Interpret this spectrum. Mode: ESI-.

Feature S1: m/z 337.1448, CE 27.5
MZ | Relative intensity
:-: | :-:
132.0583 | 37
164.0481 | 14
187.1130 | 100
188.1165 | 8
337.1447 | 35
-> Tentatively COc1ccc2c(c1)OC(c1ccc(O)c(CC=C(C)C)c1)CC2=O (C21H22O4, [M-H]-). Likely class: Flavonoids. Confidence 0.56.
Chance of each structure for C21H22O4 [M-H]-: COc1ccc2c(c1)OC(c1ccc(O)c(CC=C(C)C)c1)CC2=O, p=0.56; something else, p=0.44
Peak assignments: 132.0583 C9H8O-•; 164.0481 C9H8O3-•; 187.1130 C13H15O-; 337.1447 precursor

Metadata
Organism listed for the study: Rhynchosia volubilis
Mass spectrometer: Q Exactive
Project: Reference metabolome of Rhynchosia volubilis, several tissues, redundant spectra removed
